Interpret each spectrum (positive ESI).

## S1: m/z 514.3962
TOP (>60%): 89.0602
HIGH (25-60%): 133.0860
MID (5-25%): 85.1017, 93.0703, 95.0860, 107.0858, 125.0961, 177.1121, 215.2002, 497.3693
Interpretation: [M+NH4]+ of C25H52O9; best candidate, uncertain: CCCCCCCCCOCCOCCOCCOCCOCCOCCOCCOCCO. Estimated probability 0.60. Retention 304 s.
Possible structures for C25H52O9 [M+NH4]+ (probability): CCCCCCCCCOCCOCCOCCOCCOCCOCCOCCOCCO 0.60 | other 0.40
Peak assignments: 85.1017 = C6H13+ | 89.0602 = C4H9O2+ | 93.0703 = C7H9+ | 95.0860 = C7H11+ | 107.0858 = C8H11+ | 177.1121 = C8H17O4+ | 215.2002 = C13H27O2+ | 497.3693 = C25H53O9+ (NH3 lost)

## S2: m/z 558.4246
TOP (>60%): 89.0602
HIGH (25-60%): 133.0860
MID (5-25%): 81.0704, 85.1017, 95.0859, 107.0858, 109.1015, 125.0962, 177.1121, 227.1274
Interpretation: Fragments with one fitting formula: 109.1015 C8H13+, 107.0858 C8H11+, 95.0859 C7H11+, 89.0602 C4H9O2+, 85.1017 C6H13+, 81.0704 C6H9+. Retention 304 s.

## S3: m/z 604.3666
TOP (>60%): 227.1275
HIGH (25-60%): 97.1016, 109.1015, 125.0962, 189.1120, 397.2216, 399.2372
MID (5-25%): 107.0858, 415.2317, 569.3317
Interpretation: Ion formula probably C30H54NO11+. Retention 305 s.
Peak assignments: 97.1016 = C7H13+ | 107.0858 = C8H11+ | 109.1015 = C8H13+ | 189.1120 = C9H17O4+ | 227.1275 = C12H19O4+ | 397.2216 = C21H33O7+ | 399.2372 = C21H35O7+ | 415.2317 = C21H35O8+ | 569.3317 = C30H49O10+ (H2O + NH3 lost)

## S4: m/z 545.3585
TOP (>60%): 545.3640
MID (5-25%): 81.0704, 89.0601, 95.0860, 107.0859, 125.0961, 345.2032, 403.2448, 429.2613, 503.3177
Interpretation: Fragments with one fitting formula: 107.0859 C8H11+, 95.0860 C7H11+, 89.0601 C4H9O2+, 81.0704 C6H9+. Retention 305 s.

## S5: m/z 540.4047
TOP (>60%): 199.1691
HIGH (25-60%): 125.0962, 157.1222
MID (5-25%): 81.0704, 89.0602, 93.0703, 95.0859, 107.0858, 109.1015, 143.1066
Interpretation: Fragments with one fitting formula: 109.1015 C8H13+, 107.0858 C8H11+, 95.0859 C7H11+, 93.0703 C7H9+, 89.0602 C4H9O2+, 81.0704 C6H9+. Retention 305 s.

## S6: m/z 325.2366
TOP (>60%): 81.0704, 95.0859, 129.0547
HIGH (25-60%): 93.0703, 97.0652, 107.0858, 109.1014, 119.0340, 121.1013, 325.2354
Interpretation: Tentatively the lipid MG 16:3 (C19H32O4, [M+H]+). Estimated probability 0.51. Retention 306 s.
Peak assignments: 81.0704 = C6H9+ | 93.0703 = C7H9+ | 95.0859 = C7H11+ | 97.0652 = C6H9O+ | 107.0858 = C8H11+ | 109.1014 = C8H13+ | 119.0340 = C4H7O4+ | 129.0547 = C6H9O3+ | 325.2354 = precursor

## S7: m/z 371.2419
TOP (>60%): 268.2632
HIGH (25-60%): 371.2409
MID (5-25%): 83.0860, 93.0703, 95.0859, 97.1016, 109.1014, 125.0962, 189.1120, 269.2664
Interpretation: Likely formula C20H34O6 ([M+H]+, ion C20H35O6+). Estimated probability 0.79. Retention 306 s.
Peak assignments: 83.0860 = C6H11+ | 93.0703 = C7H9+ | 95.0859 = C7H11+ | 97.1016 = C7H13+ | 109.1014 = C8H13+ | 189.1120 = C9H17O4+ | 371.2409 = precursor

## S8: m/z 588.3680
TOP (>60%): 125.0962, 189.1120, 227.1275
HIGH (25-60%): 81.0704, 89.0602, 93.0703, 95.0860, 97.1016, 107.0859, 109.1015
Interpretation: Fragments with one fitting formula: 109.1015 C8H13+, 107.0859 C8H11+, 97.1016 C7H13+, 95.0860 C7H11+, 93.0703 C7H9+, 89.0602 C4H9O2+, 81.0704 C6H9+. Retention 306 s.

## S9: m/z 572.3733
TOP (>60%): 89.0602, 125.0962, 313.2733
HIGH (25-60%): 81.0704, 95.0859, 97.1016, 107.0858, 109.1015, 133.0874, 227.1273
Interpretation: Fragments with one fitting formula: 109.1015 C8H13+, 107.0858 C8H11+, 97.1016 C7H13+, 95.0859 C7H11+, 89.0602 C4H9O2+, 81.0704 C6H9+. Retention 308 s.

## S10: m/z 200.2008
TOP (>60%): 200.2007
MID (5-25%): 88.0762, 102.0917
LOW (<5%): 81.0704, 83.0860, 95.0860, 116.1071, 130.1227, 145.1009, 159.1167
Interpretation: Likely Dodecanamide, CCCCCCCCCCCC(N)=O or a close isomer (C12H25NO, [M+H]+). Estimated probability 0.74. Retention 308 s.
Possible structures for C12H25NO [M+H]+ (probability): Dodecanamide, CCCCCCCCCCCC(N)=O 0.74 | other 0.26
Peak assignments: 81.0704 = C6H9+ | 83.0860 = C6H11+ | 88.0762 = C4H10NO+ | 95.0860 = C7H11+ | 102.0917 = C5H12NO+ (C7H14 lost) | 116.1071 = C6H14NO+ (C6H12 lost) | 130.1227 = C7H16NO+ (C5H10 lost) | 200.2007 = precursor

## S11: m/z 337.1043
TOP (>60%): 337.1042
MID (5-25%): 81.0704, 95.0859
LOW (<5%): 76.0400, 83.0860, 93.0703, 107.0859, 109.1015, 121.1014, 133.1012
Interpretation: Likely formula C18H18O5 ([M+Na]+, ion C18H18NaO5+). Estimated probability 0.77. Retention 308 s.
Peak assignments: 81.0704 = C6H9+ | 83.0860 = C6H11+ | 93.0703 = C7H9+ | 95.0859 = C7H11+ | 107.0859 = C8H11+ | 109.1015 = C8H13+ | 337.1042 = precursor

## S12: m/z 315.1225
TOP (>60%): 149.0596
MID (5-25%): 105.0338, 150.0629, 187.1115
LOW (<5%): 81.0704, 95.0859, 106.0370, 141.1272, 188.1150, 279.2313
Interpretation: Likely Diethylene glycol dibenzoate, O=C(OCCOCCOC(=O)c1ccccc1)c1ccccc1 or a close isomer (C18H18O5, [M+H]+). Estimated probability 0.88. Retention 309 s.
Possible structures for C18H18O5 [M+H]+ (probability): Diethylene glycol dibenzoate, O=C(OCCOCCOC(=O)c1ccccc1)c1ccccc1 0.41 | other 0.59
Peak assignments: 105.0338 = C7H5O+ | 149.0596 = C9H9O2+ | 187.1115 = C13H15O+

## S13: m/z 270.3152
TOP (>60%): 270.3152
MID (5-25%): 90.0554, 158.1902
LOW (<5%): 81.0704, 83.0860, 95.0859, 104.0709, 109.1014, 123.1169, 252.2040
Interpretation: The ion is C18H40N+. Retention 309 s.

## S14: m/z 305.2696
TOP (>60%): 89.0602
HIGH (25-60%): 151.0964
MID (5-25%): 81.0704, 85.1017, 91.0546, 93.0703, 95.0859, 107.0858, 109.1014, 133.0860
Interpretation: Tentatively 2-[2-(2-undecoxyethoxy)ethoxy]ethanol, CCCCCCCCCCCOCCOCCOCCO or a related isomer (C17H36O4, [M+H]+). Class: Organooxygen compounds. Estimated probability 0.65. Retention 310 s.
Possible structures for C17H36O4 [M+H]+ (probability): 2-[2-(2-undecoxyethoxy)ethoxy]ethanol, CCCCCCCCCCCOCCOCCOCCO 0.65 | 2-[2-[2-(8-methyldecoxy)ethoxy]ethoxy]ethanol, CCC(C)CCCCCCCOCCOCCOCCO 0.03 | other 0.32
Peak assignments: 81.0704 = C6H9+ | 85.1017 = C6H13+ | 91.0546 = C7H7+ | 93.0703 = C7H9+ | 95.0859 = C7H11+ | 107.0858 = C8H11+ | 109.1014 = C8H13+ | 151.0964 = C6H15O4+

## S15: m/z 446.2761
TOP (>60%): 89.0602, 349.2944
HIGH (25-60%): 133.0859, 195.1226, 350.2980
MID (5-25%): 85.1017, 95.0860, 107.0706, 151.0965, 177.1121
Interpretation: Fragments with one fitting formula: 107.0706 C4H11O3+, 95.0860 C7H11+, 89.0602 C4H9O2+, 85.1017 C6H13+. Retention 310 s.

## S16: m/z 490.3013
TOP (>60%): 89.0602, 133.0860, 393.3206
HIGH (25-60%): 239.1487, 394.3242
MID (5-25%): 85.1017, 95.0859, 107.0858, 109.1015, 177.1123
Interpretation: Fragments with one fitting formula: 109.1015 C8H13+, 107.0858 C8H11+, 95.0859 C7H11+, 89.0602 C4H9O2+, 85.1017 C6H13+. Retention 311 s.

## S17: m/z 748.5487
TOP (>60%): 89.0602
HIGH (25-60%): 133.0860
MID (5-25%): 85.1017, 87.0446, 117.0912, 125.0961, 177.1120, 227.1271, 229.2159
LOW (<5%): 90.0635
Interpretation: Tentative formulas, best first: C40H79NO9P+ 0.82. The first would be C40H78NO9P as [M+H]+. Assuming C40H79NO9P+: fragments: 229.2159 C14H29O2+, 227.1271 C12H19O4+, 117.0912 C6H13O2+, 87.0446 C4H7O2+, 85.1017 C6H13+. Retention 312 s.

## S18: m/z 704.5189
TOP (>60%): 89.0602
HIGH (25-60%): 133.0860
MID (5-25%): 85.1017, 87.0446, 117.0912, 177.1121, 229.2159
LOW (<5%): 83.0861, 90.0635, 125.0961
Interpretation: Likely formula C34H70O13 ([M+NH4]+, ion C34H74NO13+). This scan alone may not settle the call. Estimated probability 0.81. Retention 312 s.
Possible structures for C34H70O13 [M+NH4]+ (probability): CCCCCCCCCCOCCOCCOCCOCCOCCOCCOCCOCCOCCOCCOCCOCCO 0.43 | other 0.57
Peak assignments: 83.0861 = C6H11+ | 85.1017 = C6H13+ | 87.0446 = C4H7O2+ | 89.0602 = C4H9O2+ | 117.0912 = C6H13O2+ | 177.1121 = C8H17O4+ | 229.2159 = C14H29O2+

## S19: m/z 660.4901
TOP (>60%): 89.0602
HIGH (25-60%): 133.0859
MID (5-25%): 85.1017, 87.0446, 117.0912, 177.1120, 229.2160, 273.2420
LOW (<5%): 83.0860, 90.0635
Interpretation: Tentatively CCCCCCCCCCOCCOCCOCCOCCOCCOCCOCCOCCOCCOCCOCCO or a related isomer (C32H66O12, [M+NH4]+). Class: Organooxygen compounds. Estimated probability 0.57. Retention 313 s.
Possible structures for C32H66O12 [M+NH4]+ (probability): CCCCCCCCCCOCCOCCOCCOCCOCCOCCOCCOCCOCCOCCOCCO 0.57 | other 0.43
Peak assignments: 83.0860 = C6H11+ | 85.1017 = C6H13+ | 87.0446 = C4H7O2+ | 89.0602 = C4H9O2+ | 117.0912 = C6H13O2+ | 177.1120 = C8H17O4+ | 229.2160 = C14H29O2+ | 273.2420 = C16H33O3+

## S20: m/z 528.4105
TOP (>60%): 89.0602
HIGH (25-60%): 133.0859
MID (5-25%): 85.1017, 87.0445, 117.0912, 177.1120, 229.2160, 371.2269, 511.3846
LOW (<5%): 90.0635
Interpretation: Tentatively CCCCCCCCCCOCCOCCOCCOCCOCCOCCOCCOCCO or a related isomer (C26H54O9, [M+NH4]+). Class: Organooxygen compounds. Estimated probability 0.52. Retention 314 s.
Possible structures for C26H54O9 [M+NH4]+ (probability): CCCCCCCCCCOCCOCCOCCOCCOCCOCCOCCOCCO 0.40 | CC(C)CCCCCCCOCCOCCOCCOCCOCCOCCOCCOCCO 0.05 | other 0.55
Peak assignments: 85.1017 = C6H13+ | 87.0445 = C4H7O2+ | 89.0602 = C4H9O2+ | 117.0912 = C6H13O2+ | 177.1120 = C8H17O4+ | 229.2160 = C14H29O2+ | 371.2269 = C16H35O9+ | 511.3846 = C26H55O9+ (NH3 lost)

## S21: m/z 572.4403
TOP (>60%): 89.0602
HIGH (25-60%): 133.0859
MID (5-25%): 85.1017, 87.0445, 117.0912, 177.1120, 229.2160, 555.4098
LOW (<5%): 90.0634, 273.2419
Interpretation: Tentatively CCCCCCCCCCOCCOCCOCCOCCOCCOCCOCCOCCOCCO or a related isomer (C28H58O10, [M+NH4]+). Class: Organooxygen compounds. Estimated probability 0.52. Retention 314 s.
Possible structures for C28H58O10 [M+NH4]+ (probability): CCCCCCCCCCOCCOCCOCCOCCOCCOCCOCCOCCOCCO 0.46 | CC(C)CCCCCCCOCCOCCOCCOCCOCCOCCOCCOCCOCCO 0.05 | other 0.49
Peak assignments: 85.1017 = C6H13+ | 87.0445 = C4H7O2+ | 89.0602 = C4H9O2+ | 117.0912 = C6H13O2+ | 177.1120 = C8H17O4+ | 229.2160 = C14H29O2+ | 273.2419 = C16H33O3+ | 555.4098 = C28H59O10+ (NH3 lost)

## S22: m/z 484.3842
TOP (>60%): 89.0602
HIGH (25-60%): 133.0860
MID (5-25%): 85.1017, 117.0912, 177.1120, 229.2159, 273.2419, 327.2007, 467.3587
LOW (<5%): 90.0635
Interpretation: Tentatively CCCCCCCCCCOCCOCCOCCOCCOCCOCCOCCO or a related isomer (C24H50O8, [M+NH4]+). Class: Organooxygen compounds. Estimated probability 0.53. Retention 314 s.
Possible structures for C24H50O8 [M+NH4]+ (probability): CCCCCCCCCCOCCOCCOCCOCCOCCOCCOCCO 0.39 | other 0.61
Peak assignments: 85.1017 = C6H13+ | 89.0602 = C4H9O2+ | 117.0912 = C6H13O2+ | 177.1120 = C8H17O4+ | 229.2159 = C14H29O2+ | 327.2007 = C14H31O8+ | 467.3587 = C24H51O8+ (NH3 lost)

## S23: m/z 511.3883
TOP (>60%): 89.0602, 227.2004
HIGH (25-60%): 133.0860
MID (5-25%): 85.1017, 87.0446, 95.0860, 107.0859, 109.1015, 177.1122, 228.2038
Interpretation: Fragments with one fitting formula: 109.1015 C8H13+, 107.0859 C8H11+, 95.0860 C7H11+, 89.0602 C4H9O2+, 87.0446 C4H7O2+, 85.1017 C6H13+. Retention 315 s.

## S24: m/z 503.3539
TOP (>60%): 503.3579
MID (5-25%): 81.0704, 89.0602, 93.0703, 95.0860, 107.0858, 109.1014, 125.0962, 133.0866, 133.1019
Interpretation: Ion formula probably C25H52NaO8+. Another ion of the same compound would help confirm this. Estimated probability 0.77. Retention 316 s.
Peak assignments: 81.0704 = C6H9+ | 89.0602 = C4H9O2+ | 93.0703 = C7H9+ | 95.0860 = C7H11+ | 107.0858 = C8H11+ | 109.1014 = C8H13+ | 503.3579 = precursor

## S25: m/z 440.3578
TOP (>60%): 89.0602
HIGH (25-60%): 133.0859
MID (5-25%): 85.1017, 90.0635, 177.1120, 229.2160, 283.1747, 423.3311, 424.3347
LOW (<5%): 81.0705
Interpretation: Tentatively CCCCCCCCCCOCCOCCOCCOCCOCCOCCO or a related isomer (C22H46O7, [M+NH4]+). Class: Organooxygen compounds. Estimated probability 0.51. Retention 316 s.
Possible structures for C22H46O7 [M+NH4]+ (probability): CCCCCCCCCCOCCOCCOCCOCCOCCOCCO 0.27 | CC(C)CCCCCCCOCCOCCOCCOCCOCCOCCO 0.06 | other 0.67
Peak assignments: 81.0705 = C6H9+ | 85.1017 = C6H13+ | 89.0602 = C4H9O2+ | 177.1120 = C8H17O4+ | 229.2160 = C14H29O2+ | 283.1747 = C12H27O7+ | 423.3311 = C22H47O7+ (NH3 lost)

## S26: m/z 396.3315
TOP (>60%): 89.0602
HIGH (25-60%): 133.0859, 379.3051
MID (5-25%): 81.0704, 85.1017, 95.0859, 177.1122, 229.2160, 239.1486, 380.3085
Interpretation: Tentatively 2-[2-[2-[2-(2-decoxyethoxy)ethoxy]ethoxy]ethoxy]ethanol, CCCCCCCCCCOCCOCCOCCOCCOCCO or a related isomer (C20H42O6, [M+NH4]+). Class: Organooxygen compounds. Estimated probability 0.52. Retention 316 s.
Possible structures for C20H42O6 [M+NH4]+ (probability): 2-[2-[2-[2-(2-decoxyethoxy)ethoxy]ethoxy]ethoxy]ethanol, CCCCCCCCCCOCCOCCOCCOCCOCCO 0.39 | CCCCC(C)CCCCOCCOCCOCCOCCOCCO 0.06 | CCCCCCC(C)CCOCCOCCOCCOCCOCCO 0.05 | CC(C)CCCCCCCOCCOCCOCCOCCOCCO 0.04 | CCCCCC(C)CCCOCCOCCOCCOCCOCCO 0.04 | other 0.42
Peak assignments: 81.0704 = C6H9+ | 85.1017 = C6H13+ | 89.0602 = C4H9O2+ | 95.0859 = C7H11+ | 177.1122 = C8H17O4+ | 239.1486 = C10H23O6+ | 379.3051 = C20H43O6+ (NH3 lost)

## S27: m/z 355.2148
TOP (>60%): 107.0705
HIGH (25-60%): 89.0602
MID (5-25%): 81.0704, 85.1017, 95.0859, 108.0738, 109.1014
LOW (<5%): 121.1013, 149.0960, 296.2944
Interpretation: Tentatively 2-(2-dodecoxyethoxy)ethyl hydrogen sulfate, CCCCCCCCCCCCOCCOCCOS(=O)(=O)O or a related isomer (C16H34O6S, [M+H]+). Estimated probability 0.55. Retention 316 s.
Possible structures for C16H34O6S [M+H]+ (probability): 2-(2-dodecoxyethoxy)ethyl hydrogen sulfate, CCCCCCCCCCCCOCCOCCOS(=O)(=O)O 0.55 | other 0.45
Peak assignments: 81.0704 = C6H9+ | 85.1017 = C6H13+ | 89.0602 = C4H9O2+ | 95.0859 = C7H11+ | 107.0705 = C4H11O3+ | 109.1014 = C8H13+ | 149.0960 = C10H13O+

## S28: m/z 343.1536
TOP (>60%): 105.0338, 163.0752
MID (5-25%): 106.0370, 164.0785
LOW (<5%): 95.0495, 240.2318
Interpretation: [M+H]+ of C20H22O5; best candidate, uncertain: Di(propylene glycol) dibenzoate, CC(COCC(C)OC(=O)c1ccccc1)OC(=O)c1ccccc1. Class: Benzene and substituted derivatives. Estimated probability 0.61. Retention 317 s.
Possible structures for C20H22O5 [M+H]+ (probability): Di(propylene glycol) dibenzoate, CC(COCC(C)OC(=O)c1ccccc1)OC(=O)c1ccccc1 0.61 | 2-(2-benzoyloxypropoxy)propyl benzoate, CC(COC(=O)c1ccccc1)OCC(C)OC(=O)c1ccccc1 0.11 | 3-(3-benzoyloxypropoxy)propyl benzoate, O=C(OCCCOCCCOC(=O)c1ccccc1)c1ccccc1 0.10 | 2-(1-benzoyloxypropan-2-yloxy)propyl benzoate, CC(COC(=O)c1ccccc1)OC(C)COC(=O)c1ccccc1 0.09 | other 0.09
Peak assignments: 105.0338 = C7H5O+ | 163.0752 = C10H11O2+

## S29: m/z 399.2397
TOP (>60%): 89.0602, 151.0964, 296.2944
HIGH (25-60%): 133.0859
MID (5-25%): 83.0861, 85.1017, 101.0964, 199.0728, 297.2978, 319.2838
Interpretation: Tentatively 2-[2-(2-dodecoxyethoxy)ethoxy]ethyl hydrogen sulfate, CCCCCCCCCCCCOCCOCCOCCOS(=O)(=O)O or a related isomer (C18H38O7S, [M+H]+). Class: Organic sulfuric acids and derivatives. Estimated probability 0.62. Retention 317 s.
Possible structures for C18H38O7S [M+H]+ (probability): 2-[2-(2-dodecoxyethoxy)ethoxy]ethyl hydrogen sulfate, CCCCCCCCCCCCOCCOCCOCCOS(=O)(=O)O 0.62 | other 0.38
Peak assignments: 83.0861 = C6H11+ | 85.1017 = C6H13+ | 89.0602 = C4H9O2+ | 101.0964 = C6H13O+ | 151.0964 = C6H15O4+ | 319.2838 = C18H39O4+ (SO3 lost)

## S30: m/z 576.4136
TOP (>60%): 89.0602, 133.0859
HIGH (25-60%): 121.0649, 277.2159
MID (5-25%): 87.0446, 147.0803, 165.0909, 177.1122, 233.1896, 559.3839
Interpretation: Tentatively CCCCCCCCc1ccc(OCCOCCOCCOCCOCCOCCOCCOCCO)cc1 or a related isomer (C30H54O9, [M+NH4]+). Estimated probability 0.52. Retention 318 s.
Possible structures for C30H54O9 [M+NH4]+ (probability): Anapoe-X-114, CC(C)(C)CC(C)(C)c1ccc(OCCOCCOCCOCCOCCOCCOCCOCCO)cc1 0.30 | CCCCCCCCc1ccc(OCCOCCOCCOCCOCCOCCOCCOCCO)cc1 0.11 | other 0.59
Peak assignments: 87.0446 = C4H7O2+ | 89.0602 = C4H9O2+ | 121.0649 = C8H9O+ | 147.0803 = C10H11O+ | 165.0909 = C10H13O2+ | 177.1122 = C8H17O4+ | 233.1896 = C16H25O+ | 277.2159 = C18H29O2+ | 559.3839 = C30H55O9+ (NH3 lost)

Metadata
Source given for the study: environmental samples
Instrument: Q-Exactive
Preparation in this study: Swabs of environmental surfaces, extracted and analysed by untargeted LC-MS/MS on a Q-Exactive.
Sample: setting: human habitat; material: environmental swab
Dataset: MS Human Habitat Group 2
Keywords: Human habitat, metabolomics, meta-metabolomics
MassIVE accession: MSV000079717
